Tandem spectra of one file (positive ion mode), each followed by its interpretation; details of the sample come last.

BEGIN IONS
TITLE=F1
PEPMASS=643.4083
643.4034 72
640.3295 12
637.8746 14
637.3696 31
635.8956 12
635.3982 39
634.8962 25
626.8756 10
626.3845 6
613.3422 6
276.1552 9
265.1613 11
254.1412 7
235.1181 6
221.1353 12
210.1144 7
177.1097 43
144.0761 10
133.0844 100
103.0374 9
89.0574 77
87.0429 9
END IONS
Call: Best ion formula, uncertain: C34H59O11+. This scan alone may not settle the call. Some main peaks are unassigned, so the spectrum may be mixed. tR 3.6 min.

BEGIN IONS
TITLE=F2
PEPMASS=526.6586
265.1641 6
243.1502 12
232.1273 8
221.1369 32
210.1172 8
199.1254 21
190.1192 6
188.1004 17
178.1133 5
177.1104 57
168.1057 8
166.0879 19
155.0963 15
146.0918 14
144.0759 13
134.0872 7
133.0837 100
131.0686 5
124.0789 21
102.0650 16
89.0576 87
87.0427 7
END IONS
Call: By mass alone: 146.0918 C5H12N3O2+, 144.0759 C5H10N3O2+, 102.0650 C3H8N3O+. tR 3.8 min.

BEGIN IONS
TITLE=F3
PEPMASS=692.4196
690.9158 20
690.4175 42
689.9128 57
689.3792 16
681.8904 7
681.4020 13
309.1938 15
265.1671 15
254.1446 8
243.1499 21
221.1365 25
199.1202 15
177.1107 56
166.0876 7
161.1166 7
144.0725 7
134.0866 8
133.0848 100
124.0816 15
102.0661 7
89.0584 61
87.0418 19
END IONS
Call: Best ion formula, uncertain: C34H62NO13+. This scan alone may not settle the call. tR 3.7 min.

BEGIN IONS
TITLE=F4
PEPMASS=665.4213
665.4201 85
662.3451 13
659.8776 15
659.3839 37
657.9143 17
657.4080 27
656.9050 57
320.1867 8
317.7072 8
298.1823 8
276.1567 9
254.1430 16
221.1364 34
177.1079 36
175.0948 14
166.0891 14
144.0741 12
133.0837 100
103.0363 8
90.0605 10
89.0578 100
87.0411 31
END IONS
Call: Best ion formula, uncertain: C32H66KO11+. This scan alone may not settle the call. Some main peaks are unassigned, so the spectrum may be mixed. tR 3.7 min.

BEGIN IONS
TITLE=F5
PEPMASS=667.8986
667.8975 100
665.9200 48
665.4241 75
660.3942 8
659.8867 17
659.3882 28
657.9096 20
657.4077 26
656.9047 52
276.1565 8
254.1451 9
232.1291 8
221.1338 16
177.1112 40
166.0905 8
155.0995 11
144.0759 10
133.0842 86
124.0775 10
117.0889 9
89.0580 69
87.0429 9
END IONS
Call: By mass alone: 144.0759 C5H10N3O2+, 87.0429 C4H7O2+. tR 3.7 min.

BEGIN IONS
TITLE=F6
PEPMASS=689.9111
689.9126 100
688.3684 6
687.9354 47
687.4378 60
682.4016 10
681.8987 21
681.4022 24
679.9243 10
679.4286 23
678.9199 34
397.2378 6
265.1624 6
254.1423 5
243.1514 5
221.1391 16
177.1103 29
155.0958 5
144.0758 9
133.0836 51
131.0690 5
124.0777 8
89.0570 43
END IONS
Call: By mass alone: 144.0758 C5H10N3O2+. tR 3.7 min.

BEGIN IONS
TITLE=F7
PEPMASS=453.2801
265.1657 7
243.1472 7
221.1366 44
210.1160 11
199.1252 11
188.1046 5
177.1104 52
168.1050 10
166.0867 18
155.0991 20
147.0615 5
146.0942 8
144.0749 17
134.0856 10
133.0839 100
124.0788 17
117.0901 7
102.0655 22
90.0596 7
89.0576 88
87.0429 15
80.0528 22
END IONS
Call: By mass alone: 166.0867 C9H12NO2+, 102.0655 C3H8N3O+. tR 3.7 min.

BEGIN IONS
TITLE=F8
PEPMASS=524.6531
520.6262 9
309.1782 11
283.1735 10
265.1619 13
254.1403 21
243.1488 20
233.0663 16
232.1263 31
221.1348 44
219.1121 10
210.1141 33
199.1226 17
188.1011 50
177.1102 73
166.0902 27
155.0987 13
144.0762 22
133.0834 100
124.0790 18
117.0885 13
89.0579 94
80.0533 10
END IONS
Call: By mass alone: 144.0762 C5H10N3O2+. tR 3.8 min.

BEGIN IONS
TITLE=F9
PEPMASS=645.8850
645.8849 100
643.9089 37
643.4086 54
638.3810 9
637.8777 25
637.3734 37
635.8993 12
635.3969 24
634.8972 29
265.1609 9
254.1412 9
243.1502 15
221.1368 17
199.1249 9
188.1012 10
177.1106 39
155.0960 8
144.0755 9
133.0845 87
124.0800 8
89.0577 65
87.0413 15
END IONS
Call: By mass alone: 144.0755 C5H10N3O2+. tR 3.6 min.

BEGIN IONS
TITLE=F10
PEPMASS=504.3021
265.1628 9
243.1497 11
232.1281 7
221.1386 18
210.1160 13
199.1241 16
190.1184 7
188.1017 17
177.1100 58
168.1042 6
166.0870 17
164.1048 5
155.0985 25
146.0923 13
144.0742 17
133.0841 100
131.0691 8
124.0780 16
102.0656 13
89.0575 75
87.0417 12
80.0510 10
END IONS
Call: Best ion formula, uncertain: C21H46NO12+. This scan alone may not settle the call. Some main peaks are unassigned, so the spectrum may be mixed. tR 3.8 min.

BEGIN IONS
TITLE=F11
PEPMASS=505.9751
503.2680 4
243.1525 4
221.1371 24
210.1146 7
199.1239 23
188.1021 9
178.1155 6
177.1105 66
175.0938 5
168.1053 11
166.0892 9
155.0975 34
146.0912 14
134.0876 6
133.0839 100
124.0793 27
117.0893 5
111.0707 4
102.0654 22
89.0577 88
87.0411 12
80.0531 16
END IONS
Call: By mass alone: 146.0912 C5H12N3O2+, 102.0654 C3H8N3O+. tR 3.8 min.

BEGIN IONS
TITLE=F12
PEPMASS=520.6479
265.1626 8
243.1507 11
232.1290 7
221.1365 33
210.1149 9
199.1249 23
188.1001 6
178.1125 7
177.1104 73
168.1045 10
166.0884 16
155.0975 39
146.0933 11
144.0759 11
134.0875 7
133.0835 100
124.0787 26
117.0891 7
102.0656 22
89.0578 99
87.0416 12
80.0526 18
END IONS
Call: By mass alone: 144.0759 C5H10N3O2+, 102.0656 C3H8N3O+. tR 3.8 min.

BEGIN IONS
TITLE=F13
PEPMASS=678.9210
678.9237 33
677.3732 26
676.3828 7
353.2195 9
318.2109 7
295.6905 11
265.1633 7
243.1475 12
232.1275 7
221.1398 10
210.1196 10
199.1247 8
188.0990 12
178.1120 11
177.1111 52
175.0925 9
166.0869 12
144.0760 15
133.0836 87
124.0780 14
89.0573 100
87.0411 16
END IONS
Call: By mass alone: 166.0869 C9H12NO2+, 144.0760 C5H10N3O2+. tR 3.7 min.

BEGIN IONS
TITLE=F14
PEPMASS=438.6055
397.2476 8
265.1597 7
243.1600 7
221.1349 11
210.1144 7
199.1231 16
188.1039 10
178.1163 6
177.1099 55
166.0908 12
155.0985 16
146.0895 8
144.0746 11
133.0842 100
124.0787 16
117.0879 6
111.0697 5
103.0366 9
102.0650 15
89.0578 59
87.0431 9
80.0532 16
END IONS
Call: By mass alone: 102.0650 C3H8N3O+, 87.0431 C4H7O2+. tR 3.7 min.

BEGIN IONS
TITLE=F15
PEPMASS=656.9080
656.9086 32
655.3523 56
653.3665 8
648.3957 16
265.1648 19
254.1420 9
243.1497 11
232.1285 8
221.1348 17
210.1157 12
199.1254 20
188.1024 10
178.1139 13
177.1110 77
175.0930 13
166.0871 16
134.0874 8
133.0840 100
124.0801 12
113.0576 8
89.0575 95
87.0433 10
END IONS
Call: By mass alone: 87.0433 C4H7O2+. tR 3.7 min.

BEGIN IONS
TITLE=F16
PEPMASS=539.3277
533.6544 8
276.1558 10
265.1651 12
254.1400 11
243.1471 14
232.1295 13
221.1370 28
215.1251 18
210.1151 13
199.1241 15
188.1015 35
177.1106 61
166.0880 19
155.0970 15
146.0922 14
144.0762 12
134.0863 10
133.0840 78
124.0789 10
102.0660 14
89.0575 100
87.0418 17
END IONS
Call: By mass alone: 144.0762 C5H10N3O2+. tR 3.8 min.

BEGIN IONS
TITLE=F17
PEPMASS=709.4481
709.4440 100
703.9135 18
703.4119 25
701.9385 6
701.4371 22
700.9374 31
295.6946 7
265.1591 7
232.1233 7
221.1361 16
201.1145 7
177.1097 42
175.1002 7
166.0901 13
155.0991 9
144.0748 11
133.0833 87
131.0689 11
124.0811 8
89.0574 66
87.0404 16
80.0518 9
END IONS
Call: Best ion formula, uncertain: C34H65N2O13+. Another ion of the same compound would help confirm this. tR 3.7 min.

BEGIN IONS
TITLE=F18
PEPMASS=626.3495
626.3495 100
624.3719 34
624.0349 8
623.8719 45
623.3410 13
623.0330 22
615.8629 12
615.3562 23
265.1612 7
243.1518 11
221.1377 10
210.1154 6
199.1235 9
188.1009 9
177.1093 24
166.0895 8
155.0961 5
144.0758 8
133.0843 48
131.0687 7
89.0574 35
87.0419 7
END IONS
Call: Best ion formula, uncertain: C30H53NNaO11+. Another ion of the same compound would help confirm this. Some main peaks are unassigned, so the spectrum may be mixed. tR 3.6 min.

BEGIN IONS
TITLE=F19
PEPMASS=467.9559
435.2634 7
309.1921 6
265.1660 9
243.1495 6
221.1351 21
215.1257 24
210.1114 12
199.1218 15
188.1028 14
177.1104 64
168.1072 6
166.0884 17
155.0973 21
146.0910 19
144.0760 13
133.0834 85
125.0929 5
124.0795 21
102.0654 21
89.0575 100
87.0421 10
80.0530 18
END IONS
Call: By mass alone: 144.0760 C5H10N3O2+, 102.0654 C3H8N3O+. tR 3.7 min.

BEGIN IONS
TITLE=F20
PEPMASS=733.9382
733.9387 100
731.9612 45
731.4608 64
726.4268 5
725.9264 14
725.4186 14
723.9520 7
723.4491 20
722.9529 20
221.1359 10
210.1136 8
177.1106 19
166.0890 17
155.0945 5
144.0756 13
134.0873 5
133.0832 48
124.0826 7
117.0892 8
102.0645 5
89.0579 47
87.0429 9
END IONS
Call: By mass alone: 144.0756 C5H10N3O2+, 87.0429 C4H7O2+. tR 3.7 min.

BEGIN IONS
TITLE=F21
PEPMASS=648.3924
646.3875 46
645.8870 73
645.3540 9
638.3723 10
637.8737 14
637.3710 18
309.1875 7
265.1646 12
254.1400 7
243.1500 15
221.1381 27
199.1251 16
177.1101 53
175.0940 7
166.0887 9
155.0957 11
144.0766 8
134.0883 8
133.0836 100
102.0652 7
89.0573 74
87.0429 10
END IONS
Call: Best ion formula, uncertain: C32H58NO12+. This scan alone may not settle the call. Some main peaks are unassigned, so the spectrum may be mixed. tR 3.6 min.

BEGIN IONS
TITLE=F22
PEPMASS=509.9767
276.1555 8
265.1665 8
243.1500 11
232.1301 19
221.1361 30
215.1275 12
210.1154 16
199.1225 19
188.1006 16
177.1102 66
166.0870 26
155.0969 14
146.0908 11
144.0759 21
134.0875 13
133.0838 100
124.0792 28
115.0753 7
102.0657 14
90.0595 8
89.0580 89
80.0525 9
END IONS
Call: By mass alone: 144.0759 C5H10N3O2+, 115.0753 C6H11O2+, 102.0657 C3H8N3O+. tR 3.8 min.

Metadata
Sample origin: Homo sapiens
Mass spectrometer: maXis impact HD
Method: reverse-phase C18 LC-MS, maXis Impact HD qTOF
Extract: 90% ethanol-water
Material: stool (fecal swab)
Dataset: American Gut Phase 1 - Metabolomics
